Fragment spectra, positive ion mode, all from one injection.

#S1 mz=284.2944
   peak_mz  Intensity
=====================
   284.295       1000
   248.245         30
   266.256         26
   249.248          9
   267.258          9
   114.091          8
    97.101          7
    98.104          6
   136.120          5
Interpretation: Ion formula probably C18H38NO+. Eluted at 2106 s.

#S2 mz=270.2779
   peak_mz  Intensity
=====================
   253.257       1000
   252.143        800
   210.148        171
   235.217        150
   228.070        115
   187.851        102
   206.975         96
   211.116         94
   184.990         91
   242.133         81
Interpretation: Ion formula probably C17H36NO+. Much of the strong signal is not assigned to this ion. Eluted at 2114 s.

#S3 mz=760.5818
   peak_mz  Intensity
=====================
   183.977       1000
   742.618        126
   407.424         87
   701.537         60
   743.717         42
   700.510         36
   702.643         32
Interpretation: Ion formula probably C42H83NO8P+. Likely class: Glycerophospholipids. Confidence 0.89. Eluted at 2122 s.
Peak assignments: 407.424 = C28H55O+

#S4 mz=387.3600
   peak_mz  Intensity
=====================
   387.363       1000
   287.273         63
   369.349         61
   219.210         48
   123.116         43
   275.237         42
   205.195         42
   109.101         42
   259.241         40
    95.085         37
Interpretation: [M+H]+ of C27H46O; best candidate, uncertain: Cholestan-3-One, CC(C)CCCC(C)C1CCC2C3CCC4CC(=O)CCC4(C)C3CCC12C. Confidence 0.59. Eluted at 2122 s.
Chance of each structure for C27H46O [M+H]+: Cholestan-3-One, CC(C)CCCC(C)C1CCC2C3CCC4CC(=O)CCC4(C)C3CCC12C 0.59; CCCCCCC(C)C1CCC2C3CC=C4CC(O)CCC4(C)C3CCC12C 0.08; CC(C)CCCC(C)C1CCC2C3CCC4CCC(=O)CC4(C)C3CCC12C 0.05; none of these 0.28
Peak assignments: 95.085 = C7H11+; 109.101 = C8H13+; 123.116 = C9H15+; 205.195 = C15H25+ (C12H22O lost); 219.210 = C16H27+ (C11H20O lost); 259.241 = C19H31+ (C8H16O lost); 275.237 = C19H31O+ (C8H16 lost); 287.273 = C21H35+ (C6H12O lost); 387.363 = C27H47O+ (precursor)

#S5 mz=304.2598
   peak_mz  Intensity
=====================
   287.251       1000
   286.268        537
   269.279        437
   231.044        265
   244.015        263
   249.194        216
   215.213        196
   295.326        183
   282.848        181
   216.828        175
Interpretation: Ion formula C18H35NNaO+; adduct and structure open. Another ion of the same compound would help confirm this. Much of the strong signal is not assigned to this ion. Eluted at 2124 s.

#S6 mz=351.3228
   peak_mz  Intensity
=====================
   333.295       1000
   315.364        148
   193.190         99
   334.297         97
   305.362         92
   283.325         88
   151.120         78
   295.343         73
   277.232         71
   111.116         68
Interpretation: Ion formula probably C23H43O2+. This scan alone may not settle the call. Much of the strong signal is not assigned to this ion. Eluted at 2126 s.

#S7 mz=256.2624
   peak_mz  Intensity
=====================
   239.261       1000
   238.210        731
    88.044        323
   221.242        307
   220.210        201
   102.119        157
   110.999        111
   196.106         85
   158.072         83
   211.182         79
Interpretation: Ion formula probably C16H34NO+. Much of the strong signal is not assigned to this ion. Eluted at 2128 s.

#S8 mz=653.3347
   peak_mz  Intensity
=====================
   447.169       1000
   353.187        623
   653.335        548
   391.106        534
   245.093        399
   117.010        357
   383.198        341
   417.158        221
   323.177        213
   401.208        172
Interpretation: Ion formula probably C34H55O8P2+. Confidence 0.57. Eluted at 2137 s.
Peak assignments: 245.093 = C11H18O4P+; 323.177 = C18H28O3P+; 353.187 = C19H30O4P+; 383.198 = C20H32O5P+; 391.106 = C16H25O7P2+; 417.158 = C19H31O6P2+; 447.169 = C20H33O7P2+; 653.335 = C34H55O8P2+ (precursor)

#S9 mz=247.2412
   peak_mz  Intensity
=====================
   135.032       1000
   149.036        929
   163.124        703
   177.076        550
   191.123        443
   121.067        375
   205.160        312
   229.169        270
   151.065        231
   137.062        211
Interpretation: Ion formula probably C18H31+. This scan alone may not settle the call. Much of the strong signal is not assigned to this ion. Eluted at 2141 s.

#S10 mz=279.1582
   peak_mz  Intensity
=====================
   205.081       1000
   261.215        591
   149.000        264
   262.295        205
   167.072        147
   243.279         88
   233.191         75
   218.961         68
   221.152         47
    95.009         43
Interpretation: Ion formula C16H23O4+; adduct and structure open. This scan alone may not settle the call. Much of the strong signal is not assigned to this ion. Eluted at 2142 s.

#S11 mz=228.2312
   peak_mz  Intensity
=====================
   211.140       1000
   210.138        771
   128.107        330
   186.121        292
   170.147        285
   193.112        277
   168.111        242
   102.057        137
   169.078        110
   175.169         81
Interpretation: Ion formula probably C14H30NO+. Much of the strong signal is not assigned to this ion. Eluted at 2149 s.

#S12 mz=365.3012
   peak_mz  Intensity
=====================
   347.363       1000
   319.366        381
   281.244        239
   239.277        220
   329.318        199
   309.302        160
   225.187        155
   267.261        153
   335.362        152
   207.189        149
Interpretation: Ion formula probably C21H42NaO3+. Another ion of the same compound would help confirm this. Much of the strong signal is not assigned to this ion. Eluted at 2150 s.

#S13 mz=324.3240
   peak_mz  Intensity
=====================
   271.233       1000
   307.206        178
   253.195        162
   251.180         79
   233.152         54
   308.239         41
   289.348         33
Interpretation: Ion formula C21H42NO+; adduct and structure open. This scan alone may not settle the call. Much of the strong signal is not assigned to this ion. Eluted at 2153 s.

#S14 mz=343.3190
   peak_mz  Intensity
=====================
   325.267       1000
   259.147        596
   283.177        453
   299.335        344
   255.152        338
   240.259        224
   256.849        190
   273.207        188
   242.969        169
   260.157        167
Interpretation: Ion formula probably C21H43O3+. This scan alone may not settle the call. Much of the strong signal is not assigned to this ion. Eluted at 2159 s.

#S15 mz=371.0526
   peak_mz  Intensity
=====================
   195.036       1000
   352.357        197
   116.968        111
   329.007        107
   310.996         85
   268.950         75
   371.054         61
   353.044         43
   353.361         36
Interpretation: Reads as metal adduct ion. Confidence 0.78. Eluted at 2163 s.

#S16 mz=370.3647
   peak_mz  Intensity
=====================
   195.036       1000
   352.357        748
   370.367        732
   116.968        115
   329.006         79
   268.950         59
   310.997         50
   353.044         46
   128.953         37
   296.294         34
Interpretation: Ion formula probably C23H48NO2+. This scan alone may not settle the call. Eluted at 2165 s.

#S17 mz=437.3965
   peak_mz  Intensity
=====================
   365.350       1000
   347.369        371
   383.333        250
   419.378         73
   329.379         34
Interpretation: Ion formula probably C28H53O3+. This scan alone may not settle the call. Much of the strong signal is not assigned to this ion. Eluted at 2167 s.

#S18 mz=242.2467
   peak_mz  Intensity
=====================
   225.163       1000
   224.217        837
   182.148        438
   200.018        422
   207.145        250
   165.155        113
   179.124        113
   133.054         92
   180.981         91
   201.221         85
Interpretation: Ion formula probably C15H32NO+. This scan alone may not settle the call. Much of the strong signal is not assigned to this ion. Eluted at 2168 s.

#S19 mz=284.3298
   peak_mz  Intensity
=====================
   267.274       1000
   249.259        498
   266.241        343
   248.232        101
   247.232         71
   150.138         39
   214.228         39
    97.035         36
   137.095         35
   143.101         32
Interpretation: Ion formula probably C19H42N+. Much of the strong signal is not assigned to this ion. Eluted at 2172 s.

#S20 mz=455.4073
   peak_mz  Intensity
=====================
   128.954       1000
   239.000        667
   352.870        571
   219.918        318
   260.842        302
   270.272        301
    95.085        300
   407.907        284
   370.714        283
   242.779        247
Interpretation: Ion formula probably C28H55O4+. This scan alone may not settle the call. Eluted at 2172 s.

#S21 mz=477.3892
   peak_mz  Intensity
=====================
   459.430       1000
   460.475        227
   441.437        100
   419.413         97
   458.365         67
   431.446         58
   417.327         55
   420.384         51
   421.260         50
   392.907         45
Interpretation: Ion formula probably C28H54NaO4+. Another ion of the same compound would help confirm this. Eluted at 2175 s.

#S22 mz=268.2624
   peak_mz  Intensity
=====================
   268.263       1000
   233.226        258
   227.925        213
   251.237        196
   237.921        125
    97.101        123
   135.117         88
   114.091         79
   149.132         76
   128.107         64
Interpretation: Probably FA 17:1 amide, C17H33NO, as [M+H]+. Confidence 0.79. Eluted at 2176 s.
Peak assignments: 97.101 = C7H13+ (C10H21NO lost); 114.091 = C6H12NO+ (C11H22 lost); 128.107 = C7H14NO+ (C10H20 lost); 135.117 = C10H15+ (C7H19NO lost); 233.226 = C17H29+ (H2O + NH3 lost); 251.237 = C17H31O+ (NH3 lost); 268.263 = C17H34NO+ (precursor)

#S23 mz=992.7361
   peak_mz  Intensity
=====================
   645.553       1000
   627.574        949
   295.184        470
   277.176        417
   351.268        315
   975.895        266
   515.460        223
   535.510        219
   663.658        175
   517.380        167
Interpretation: Ion formula probably C57H102NO12+. This scan alone may not settle the call. Eluted at 2182 s.

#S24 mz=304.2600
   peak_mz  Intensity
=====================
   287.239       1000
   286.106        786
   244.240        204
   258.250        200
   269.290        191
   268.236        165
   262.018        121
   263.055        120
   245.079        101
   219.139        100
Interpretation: Ion formula probably C18H35NNaO+. Another ion of the same compound would help confirm this. Much of the strong signal is not assigned to this ion. Eluted at 2184 s.

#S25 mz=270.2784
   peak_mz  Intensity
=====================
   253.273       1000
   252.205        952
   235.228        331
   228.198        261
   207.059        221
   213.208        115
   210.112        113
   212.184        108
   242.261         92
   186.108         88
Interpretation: Ion formula probably C17H36NO+. This scan alone may not settle the call. Much of the strong signal is not assigned to this ion. Eluted at 2185 s.

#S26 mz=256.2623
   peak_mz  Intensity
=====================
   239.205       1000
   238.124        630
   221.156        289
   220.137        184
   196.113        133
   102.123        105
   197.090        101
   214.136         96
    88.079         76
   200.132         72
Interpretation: Ion formula probably C16H34NO+. Much of the strong signal is not assigned to this ion. Eluted at 2190 s.

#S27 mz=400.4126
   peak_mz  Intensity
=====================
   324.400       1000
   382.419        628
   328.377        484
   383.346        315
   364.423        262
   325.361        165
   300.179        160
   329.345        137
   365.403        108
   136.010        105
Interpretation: Ion formula probably C25H54NO2+. Eluted at 2194 s.

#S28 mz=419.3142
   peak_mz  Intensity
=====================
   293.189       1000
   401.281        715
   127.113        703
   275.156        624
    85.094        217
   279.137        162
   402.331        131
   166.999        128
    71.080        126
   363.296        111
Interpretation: Ion formula probably C26H43O4+. This scan alone may not settle the call. Much of the strong signal is not assigned to this ion. Eluted at 2195 s.

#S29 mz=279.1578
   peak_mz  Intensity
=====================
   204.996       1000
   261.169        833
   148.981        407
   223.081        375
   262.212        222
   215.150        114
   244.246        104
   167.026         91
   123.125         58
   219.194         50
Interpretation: Ion formula C16H23O4+; adduct and structure open. This scan alone may not settle the call. Much of the strong signal is not assigned to this ion. Eluted at 2205 s.

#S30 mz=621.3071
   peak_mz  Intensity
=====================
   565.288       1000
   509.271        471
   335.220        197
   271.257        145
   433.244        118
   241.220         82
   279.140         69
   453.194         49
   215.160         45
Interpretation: Ion formula C33H51O7P2+; adduct and structure open. This scan alone may not settle the call. Eluted at 2207 s.

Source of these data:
Sample origin: Homo sapiens
MS platform: LTQ Orbitrap Velos
This injection: material: Calu-3 2B4 cells; time: 18 hours; treatment: MERS-CoV delta16 mutant infection; method: lipidomics, positive mode
Study: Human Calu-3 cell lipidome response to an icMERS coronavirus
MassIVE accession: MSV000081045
